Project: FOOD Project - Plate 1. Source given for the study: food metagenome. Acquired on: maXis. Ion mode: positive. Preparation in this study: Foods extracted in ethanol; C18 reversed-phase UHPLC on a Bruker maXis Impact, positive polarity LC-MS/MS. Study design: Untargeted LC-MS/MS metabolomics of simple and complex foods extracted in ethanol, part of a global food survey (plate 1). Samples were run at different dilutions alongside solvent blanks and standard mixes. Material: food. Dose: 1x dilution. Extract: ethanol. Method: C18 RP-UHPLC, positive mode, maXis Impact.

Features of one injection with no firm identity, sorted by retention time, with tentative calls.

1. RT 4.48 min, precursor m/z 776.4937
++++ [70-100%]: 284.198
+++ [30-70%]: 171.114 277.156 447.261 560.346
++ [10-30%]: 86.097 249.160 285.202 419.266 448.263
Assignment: By mass alone: 86.097 C5H12N+.

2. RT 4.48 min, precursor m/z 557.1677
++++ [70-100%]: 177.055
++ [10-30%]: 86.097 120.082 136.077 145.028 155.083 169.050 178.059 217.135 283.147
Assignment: By mass alone: 136.077 C8H10NO+, 86.097 C5H12N+.

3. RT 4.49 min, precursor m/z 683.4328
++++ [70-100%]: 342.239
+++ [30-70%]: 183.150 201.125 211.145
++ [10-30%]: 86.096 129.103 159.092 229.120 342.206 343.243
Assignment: By mass alone: 159.092 C10H11N2+, 86.096 C5H12N+. Commonly read as 159.092 (tryptophan immonium), 86.096 (leucine or isoleucine immonium), though other structures fit.

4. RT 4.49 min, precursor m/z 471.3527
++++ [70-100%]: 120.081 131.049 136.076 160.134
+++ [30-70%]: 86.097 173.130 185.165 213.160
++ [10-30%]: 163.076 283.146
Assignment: By mass alone: 160.134 C8H18NO2+, 86.097 C5H12N+. Commonly read as 86.097 (leucine or isoleucine immonium), though other structures fit.

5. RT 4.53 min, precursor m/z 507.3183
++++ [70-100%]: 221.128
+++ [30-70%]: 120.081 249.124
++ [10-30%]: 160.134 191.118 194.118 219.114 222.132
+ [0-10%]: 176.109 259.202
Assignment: By mass alone: 160.134 C8H18NO2+. Candidate ion formulas, none certain: C26H43N4O6+ 0.11.

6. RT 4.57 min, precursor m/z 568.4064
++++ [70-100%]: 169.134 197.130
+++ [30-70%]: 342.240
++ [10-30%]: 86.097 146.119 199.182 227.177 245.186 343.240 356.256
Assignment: By mass alone: 169.134 C9H17N2O+, 146.119 C7H16NO2+, 86.097 C5H12N+. Commonly read as 86.097 (leucine or isoleucine immonium), though other structures fit.

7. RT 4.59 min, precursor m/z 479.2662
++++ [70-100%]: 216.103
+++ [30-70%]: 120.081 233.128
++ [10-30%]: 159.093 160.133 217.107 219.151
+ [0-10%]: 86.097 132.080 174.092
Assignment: Ion formula probably C27H35N4O4+.
Peaks: 233.128 = C13H17N2O2+ | 216.103 = C13H14NO2+ | 174.092 = C11H12NO+ | 160.133 = C8H18NO2+ | 132.080 = C9H10N+ | 86.097 = C5H12N+

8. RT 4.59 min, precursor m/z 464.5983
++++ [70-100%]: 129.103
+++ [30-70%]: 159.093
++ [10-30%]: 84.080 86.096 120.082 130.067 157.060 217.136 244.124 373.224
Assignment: By mass alone: 159.093 C10H11N2+, 86.096 C5H12N+. Commonly read as 159.093 (tryptophan immonium), though other structures fit.
